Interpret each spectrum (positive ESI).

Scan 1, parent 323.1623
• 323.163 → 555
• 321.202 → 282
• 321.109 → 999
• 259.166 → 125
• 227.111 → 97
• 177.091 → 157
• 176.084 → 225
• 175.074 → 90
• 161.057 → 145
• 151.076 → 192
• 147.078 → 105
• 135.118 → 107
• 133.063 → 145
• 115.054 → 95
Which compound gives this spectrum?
Best ion formula, uncertain: C21H23O3+. This scan alone may not settle the call. Observed at 5.2 min.

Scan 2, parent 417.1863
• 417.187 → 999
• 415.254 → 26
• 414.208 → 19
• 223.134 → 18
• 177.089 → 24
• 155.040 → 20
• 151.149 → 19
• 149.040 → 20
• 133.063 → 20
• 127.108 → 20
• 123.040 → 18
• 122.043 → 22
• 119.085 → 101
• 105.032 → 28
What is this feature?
Best ion formula, uncertain: C23H29O7+. This scan alone may not settle the call. Observed at 5.3 min.

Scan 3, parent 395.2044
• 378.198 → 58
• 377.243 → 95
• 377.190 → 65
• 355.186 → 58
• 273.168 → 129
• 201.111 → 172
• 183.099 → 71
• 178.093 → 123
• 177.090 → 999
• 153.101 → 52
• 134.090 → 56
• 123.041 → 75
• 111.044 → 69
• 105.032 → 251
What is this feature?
Best ion formula, uncertain: C21H31O7+. Another ion of the same compound would help confirm this. Observed at 5.3 min.
Annotated peaks: m/z 377.190 C21H29O6+ loss of H2O; m/z 273.168 C14H25O5+; m/z 201.111 C10H17O4+; m/z 183.099 C10H15O3+; m/z 177.090 C11H13O2+; m/z 111.044 C6H7O2+; m/z 105.032 C7H5O+

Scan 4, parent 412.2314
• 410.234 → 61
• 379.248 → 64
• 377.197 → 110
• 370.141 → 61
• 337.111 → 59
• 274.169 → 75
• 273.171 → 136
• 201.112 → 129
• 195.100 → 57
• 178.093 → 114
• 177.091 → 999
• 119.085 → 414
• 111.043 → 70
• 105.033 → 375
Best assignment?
Likely formula C21H30O7 ([M+NH4]+, ion C21H34NO7+). Observed at 5.3 min.
Annotated peaks: m/z 377.197 C21H29O6+ loss of H2O + NH3; m/z 201.112 C10H17O4+; m/z 195.100 C11H15O3+; m/z 177.091 C11H13O2+; m/z 119.085 C9H11+; m/z 111.043 C6H7O2+; m/z 105.033 C7H5O+

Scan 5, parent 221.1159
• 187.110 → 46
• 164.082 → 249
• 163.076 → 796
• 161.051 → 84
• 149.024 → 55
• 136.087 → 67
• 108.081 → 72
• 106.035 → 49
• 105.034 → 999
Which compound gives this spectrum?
Composition C13H17O3+; not identified further. Observed at 5.3 min.

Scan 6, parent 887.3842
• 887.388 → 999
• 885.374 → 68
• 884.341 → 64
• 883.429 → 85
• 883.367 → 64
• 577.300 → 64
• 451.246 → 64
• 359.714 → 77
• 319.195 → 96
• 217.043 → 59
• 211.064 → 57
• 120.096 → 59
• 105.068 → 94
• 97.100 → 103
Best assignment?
Likely formula C40H64O20 ([M+Na]+, ion C40H64NaO20+). Another ion of the same compound would help confirm this. Observed at 5.3 min.
Annotated peaks: m/z 887.388 C40H64NaO20+ (precursor); m/z 97.100 C7H13+

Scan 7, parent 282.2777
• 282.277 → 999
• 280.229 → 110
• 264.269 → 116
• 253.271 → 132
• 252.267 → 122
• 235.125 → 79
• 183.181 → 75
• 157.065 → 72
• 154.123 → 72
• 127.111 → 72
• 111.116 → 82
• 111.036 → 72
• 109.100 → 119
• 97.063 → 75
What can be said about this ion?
Best ion formula, uncertain: C18H36NO+. Observed at 5.3 min.

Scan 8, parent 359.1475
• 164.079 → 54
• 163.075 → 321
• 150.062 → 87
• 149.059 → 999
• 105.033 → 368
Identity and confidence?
Likely Triethylene glycol dibenzoate, O=C(OCCOCCOCCOC(=O)c1ccccc1)c1ccccc1 (C20H22O6, [M+H]+). Observed at 5.4 min.
Annotated peaks: m/z 163.075 C10H11O2+; m/z 149.059 C9H9O2+ (*CCOC(=O)c1ccccc1); m/z 105.033 C7H5O+ benzoyl
Structure candidates for C20H22O6 [M+H]+, most likely first: Triethylene glycol dibenzoate, O=C(OCCOCCOCCOC(=O)c1ccccc1)c1ccccc1 (0.86); none of these (0.14)

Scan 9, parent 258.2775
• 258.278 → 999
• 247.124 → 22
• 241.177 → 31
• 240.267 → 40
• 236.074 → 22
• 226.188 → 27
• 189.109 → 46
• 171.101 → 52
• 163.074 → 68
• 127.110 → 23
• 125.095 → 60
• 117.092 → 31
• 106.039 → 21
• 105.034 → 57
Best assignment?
Best ion formula, uncertain: C16H36NO+. This scan alone may not settle the call. Observed at 5.5 min.

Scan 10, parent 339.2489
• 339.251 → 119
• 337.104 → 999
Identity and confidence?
Best ion formula, uncertain: C18H36NaO4+. This scan alone may not settle the call. Some main peaks are unassigned, so the spectrum may be mixed. Observed at 5.5 min.

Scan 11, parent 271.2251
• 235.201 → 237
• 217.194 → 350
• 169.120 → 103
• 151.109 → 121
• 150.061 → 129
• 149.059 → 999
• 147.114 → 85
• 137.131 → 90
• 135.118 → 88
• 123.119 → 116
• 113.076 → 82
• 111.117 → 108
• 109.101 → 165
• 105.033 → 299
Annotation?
Best ion formula, uncertain: C16H31O3+. Another ion of the same compound would help confirm this. Observed at 5.5 min.

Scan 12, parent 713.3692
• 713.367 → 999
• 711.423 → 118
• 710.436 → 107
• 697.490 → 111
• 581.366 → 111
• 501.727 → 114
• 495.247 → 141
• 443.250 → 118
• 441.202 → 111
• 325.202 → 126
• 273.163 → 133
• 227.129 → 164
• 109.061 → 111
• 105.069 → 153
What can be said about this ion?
Likely formula C34H58O14 ([M+Na]+, ion C34H58NaO14+). Another ion of the same compound would help confirm this. Observed at 5.5 min.
Annotated peaks: m/z 713.367 C34H58NaO14+ (precursor); m/z 443.250 C19H39O11+; m/z 441.202 C20H34NaO9+; m/z 325.202 C18H29O5+; m/z 227.129 C12H19O4+; m/z 109.061 C5H10NaO+; m/z 105.069 C8H9+

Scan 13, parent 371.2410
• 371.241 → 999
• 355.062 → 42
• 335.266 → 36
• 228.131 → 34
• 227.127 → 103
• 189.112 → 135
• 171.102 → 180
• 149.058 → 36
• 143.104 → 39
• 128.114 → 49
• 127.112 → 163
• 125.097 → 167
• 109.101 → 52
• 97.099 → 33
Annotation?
Best ion formula, uncertain: C20H35O6+. This scan alone may not settle the call. Observed at 5.5 min.
Annotated peaks: m/z 371.241 C20H35O6+ (precursor); m/z 227.127 C12H19O4+; m/z 189.112 C9H17O4+; m/z 171.102 C9H15O3+; m/z 149.058 C9H9O2+; m/z 143.104 C8H15O2+; m/z 127.112 C8H15O+; m/z 125.097 C8H13O+; m/z 109.101 C8H13+; m/z 97.099 C7H13+

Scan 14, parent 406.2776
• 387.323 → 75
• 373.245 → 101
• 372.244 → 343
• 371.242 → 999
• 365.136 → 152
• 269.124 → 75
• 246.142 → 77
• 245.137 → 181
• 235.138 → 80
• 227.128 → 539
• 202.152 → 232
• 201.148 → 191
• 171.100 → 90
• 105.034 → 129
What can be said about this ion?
Best ion formula, uncertain: C20H40NO7+. Observed at 5.5 min.
Annotated peaks: m/z 371.242 C20H35O6+ loss of H2O + NH3; m/z 245.137 C12H21O5+; m/z 201.148 C11H21O3+; m/z 171.100 C9H15O3+; m/z 105.034 C7H5O+

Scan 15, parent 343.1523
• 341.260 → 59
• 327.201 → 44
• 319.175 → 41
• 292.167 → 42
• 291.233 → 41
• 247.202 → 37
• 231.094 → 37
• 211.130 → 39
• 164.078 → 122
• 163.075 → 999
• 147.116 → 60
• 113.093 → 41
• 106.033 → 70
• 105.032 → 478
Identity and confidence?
Likely formula C20H22O5 ([M+H]+, ion C20H23O5+). This scan alone may not settle the call. Observed at 5.5 min.
Annotated peaks: m/z 163.075 C10H11O2+; m/z 147.116 C11H15+; m/z 105.032 C7H5O+
Structure candidates for C20H22O5 [M+H]+, most likely first: Di(propylene glycol) dibenzoate, CC(COCC(C)OC(=O)c1ccccc1)OC(=O)c1ccccc1 (0.35); 2-(2-benzoyloxypropoxy)propyl benzoate, CC(COC(=O)c1ccccc1)OCC(C)OC(=O)c1ccccc1 (0.17); 3-(3-benzoyloxypropoxy)propyl benzoate, O=C(OCCCOCCCOC(=O)c1ccccc1)c1ccccc1 (0.07); none of these (0.41)

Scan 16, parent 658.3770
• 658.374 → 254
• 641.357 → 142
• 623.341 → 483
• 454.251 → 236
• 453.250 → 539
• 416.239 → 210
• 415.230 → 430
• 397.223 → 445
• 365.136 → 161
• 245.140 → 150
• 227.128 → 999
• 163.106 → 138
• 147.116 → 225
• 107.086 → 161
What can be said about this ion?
Likely formula C33H52O12 ([M+NH4]+, ion C33H56NO12+). This scan alone may not settle the call. Observed at 5.6 min.
Annotated peaks: m/z 658.374 C33H56NO12+ (precursor); m/z 623.341 C33H51O11+ loss of H2O + NH3; m/z 453.250 C24H37O8+; m/z 415.230 C21H35O8+; m/z 397.223 C21H33O7+; m/z 227.128 C12H19O4+; m/z 147.116 C11H15+; m/z 107.086 C8H11+

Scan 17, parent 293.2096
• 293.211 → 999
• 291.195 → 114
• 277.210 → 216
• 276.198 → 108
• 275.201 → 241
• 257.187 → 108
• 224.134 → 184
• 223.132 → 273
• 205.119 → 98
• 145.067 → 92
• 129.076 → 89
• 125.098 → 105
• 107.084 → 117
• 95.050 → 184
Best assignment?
Best ion formula, uncertain: C18H29O3+. This scan alone may not settle the call. Observed at 5.6 min.

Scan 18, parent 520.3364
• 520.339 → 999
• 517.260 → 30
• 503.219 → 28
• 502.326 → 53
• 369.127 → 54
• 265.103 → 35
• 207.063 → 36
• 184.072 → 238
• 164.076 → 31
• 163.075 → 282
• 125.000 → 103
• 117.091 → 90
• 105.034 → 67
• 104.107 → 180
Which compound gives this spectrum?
A weak lead: LPC 18:2, C26H50NO7P, [M+H]+. Observed at 5.6 min.
Annotated peaks: m/z 520.339 C26H51NO7P+ (precursor); m/z 502.326 C26H49NO6P+ loss of H2O; m/z 207.063 C11H11O4+; m/z 184.072 C5H15NO4P+; m/z 163.075 C10H11O2+; m/z 125.000 C2H6O4P+; m/z 117.091 C6H13O2+; m/z 105.034 C7H5O+; m/z 104.107 C5H14NO+

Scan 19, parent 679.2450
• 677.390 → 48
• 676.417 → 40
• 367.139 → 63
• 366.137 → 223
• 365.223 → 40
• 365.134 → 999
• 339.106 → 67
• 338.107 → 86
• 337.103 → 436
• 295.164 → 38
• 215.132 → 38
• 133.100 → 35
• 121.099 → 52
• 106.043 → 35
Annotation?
Likely formula C19H20O5 ([2M+Na]+, ion C38H40NaO10+). Another ion of the same compound would help confirm this. Observed at 5.7 min.

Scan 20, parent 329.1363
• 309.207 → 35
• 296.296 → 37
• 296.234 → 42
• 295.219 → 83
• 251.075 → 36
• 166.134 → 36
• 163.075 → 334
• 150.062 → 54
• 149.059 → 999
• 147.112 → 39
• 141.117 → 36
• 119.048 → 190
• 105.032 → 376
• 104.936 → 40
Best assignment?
Best ion formula, uncertain: C19H21O5+. This scan alone may not settle the call. Observed at 5.7 min.
Annotated peaks: m/z 163.075 C10H11O2+; m/z 149.059 C9H9O2+; m/z 119.048 C8H7O+; m/z 105.032 C7H5O+

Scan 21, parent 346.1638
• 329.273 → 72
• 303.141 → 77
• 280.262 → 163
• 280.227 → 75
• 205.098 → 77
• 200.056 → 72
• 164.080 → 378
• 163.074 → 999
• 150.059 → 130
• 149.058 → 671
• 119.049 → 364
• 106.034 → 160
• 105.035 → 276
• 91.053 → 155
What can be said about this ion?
Best ion formula, uncertain: C19H24NO5+. This scan alone may not settle the call. Observed at 5.7 min.
Annotated peaks: m/z 205.098 C16H13+; m/z 200.056 C8H10NO5+; m/z 163.074 C10H11O2+; m/z 149.058 C9H9O2+; m/z 119.049 C8H7O+; m/z 91.053 C7H7+

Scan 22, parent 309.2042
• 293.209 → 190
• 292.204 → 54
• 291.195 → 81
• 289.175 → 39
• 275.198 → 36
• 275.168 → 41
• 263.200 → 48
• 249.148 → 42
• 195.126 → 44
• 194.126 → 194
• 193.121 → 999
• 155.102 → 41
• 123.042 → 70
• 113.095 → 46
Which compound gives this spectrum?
A weak lead: FA 18:4;O2, C18H28O4, [M+H]+. Observed at 5.7 min.
Annotated peaks: m/z 291.195 C18H27O3+ loss of H2O; m/z 263.200 C17H27O2+ loss of CH2O2; m/z 249.148 C15H21O3+ loss of C3H8O; m/z 193.121 C12H17O2+; m/z 123.042 C7H7O2+; m/z 113.095 C7H13O+

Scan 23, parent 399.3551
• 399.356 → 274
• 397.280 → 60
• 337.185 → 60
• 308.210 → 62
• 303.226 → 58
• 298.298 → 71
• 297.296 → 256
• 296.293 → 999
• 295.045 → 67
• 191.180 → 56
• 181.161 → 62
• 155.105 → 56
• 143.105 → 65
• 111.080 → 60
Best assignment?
Best ion formula, uncertain: C23H47N2O3+. Observed at 5.8 min.
Annotated peaks: m/z 399.356 C23H47N2O3+ (precursor); m/z 296.293 C19H38NO+; m/z 191.180 C14H23+; m/z 155.105 C9H15O2+; m/z 143.105 C8H15O2+; m/z 111.080 C7H11O+
Structure candidates for C23H46N2O3 [M+H]+, most likely first: pendecamaine, CCCCCCCCCCCCCCCC(=O)NCCC[N+](C)(C)CC(=O)[O-] (0.49); none of these (0.51)

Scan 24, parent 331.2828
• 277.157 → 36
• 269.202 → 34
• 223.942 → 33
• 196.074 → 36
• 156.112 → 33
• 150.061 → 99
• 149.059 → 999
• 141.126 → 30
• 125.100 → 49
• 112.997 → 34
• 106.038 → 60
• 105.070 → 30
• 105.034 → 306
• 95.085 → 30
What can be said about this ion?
Composition C19H39O4+; not identified further. This scan alone may not settle the call. Observed at 5.8 min.

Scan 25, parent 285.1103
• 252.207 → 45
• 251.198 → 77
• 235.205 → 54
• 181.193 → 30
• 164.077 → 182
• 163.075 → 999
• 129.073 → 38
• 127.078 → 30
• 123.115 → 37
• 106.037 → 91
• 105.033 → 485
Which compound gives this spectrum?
[M+H]+ of C17H16O4; best candidate, uncertain: CC(COC(=O)c1ccccc1)OC(=O)c1ccccc1. Likely class: Benzene and substituted derivatives. Observed at 5.8 min.
Annotated peaks: m/z 163.075 C10H11O2+; m/z 105.033 C7H5O+
Structure candidates for C17H16O4 [M+H]+, most likely first: CC(COC(=O)c1ccccc1)OC(=O)c1ccccc1 (0.66); 3-benzoyloxypropyl benzoate, O=C(OCCCOC(=O)c1ccccc1)c1ccccc1 (0.14); none of these (0.20)

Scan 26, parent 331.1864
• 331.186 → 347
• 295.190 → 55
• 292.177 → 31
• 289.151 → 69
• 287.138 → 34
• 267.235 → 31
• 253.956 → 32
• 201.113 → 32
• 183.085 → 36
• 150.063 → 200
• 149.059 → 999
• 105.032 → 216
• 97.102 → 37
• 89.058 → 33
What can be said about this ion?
Best ion formula, uncertain: C18H28NaO4+. This scan alone may not settle the call. Observed at 5.8 min.
Annotated peaks: m/z 331.186 C18H28NaO4+ (precursor); m/z 295.190 C17H27O4+ loss of CHNa; m/z 149.059 C9H9O2+; m/z 105.032 C7H5O+
Structure candidates for C18H28O4 [M+Na]+, most likely first: 2-(2-heptoxyethoxy)ethyl benzoate, CCCCCCCOCCOCCOC(=O)c1ccccc1 (0.24); none of these (0.76)

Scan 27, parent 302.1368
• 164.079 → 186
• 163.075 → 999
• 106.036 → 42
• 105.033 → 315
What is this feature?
Likely CC(COC(=O)c1ccccc1)OC(=O)c1ccccc1 (C17H16O4, [M+NH4]+). Likely class: Benzene and substituted derivatives. Observed at 5.8 min.
Annotated peaks: m/z 163.075 C10H11O2+; m/z 105.033 C7H5O+ benzoyl
Structure candidates for C17H16O4 [M+NH4]+, most likely first: CC(COC(=O)c1ccccc1)OC(=O)c1ccccc1 (0.80); none of these (0.20)

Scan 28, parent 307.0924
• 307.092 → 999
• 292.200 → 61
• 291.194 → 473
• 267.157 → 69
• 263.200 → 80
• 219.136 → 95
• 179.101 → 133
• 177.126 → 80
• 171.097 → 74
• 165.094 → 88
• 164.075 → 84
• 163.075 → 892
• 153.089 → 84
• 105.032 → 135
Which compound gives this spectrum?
Likely formula C17H16O4 ([M+Na]+, ion C17H16NaO4+). Another ion of the same compound would help confirm this. Observed at 5.8 min.
Annotated peaks: m/z 307.092 C17H16NaO4+ (precursor); m/z 163.075 C10H11O2+

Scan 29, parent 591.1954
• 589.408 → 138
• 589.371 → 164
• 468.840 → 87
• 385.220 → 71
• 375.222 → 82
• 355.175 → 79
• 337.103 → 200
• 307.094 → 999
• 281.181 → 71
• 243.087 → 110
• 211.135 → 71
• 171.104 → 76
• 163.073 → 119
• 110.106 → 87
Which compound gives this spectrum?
Composition C34H32NaO8+; not identified further. This scan alone may not settle the call. Observed at 5.8 min.
Annotated peaks: m/z 243.087 C11H15O6+

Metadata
Source: Homo sapiens
Mass spectrometer: maXis
Material: skin swab
Data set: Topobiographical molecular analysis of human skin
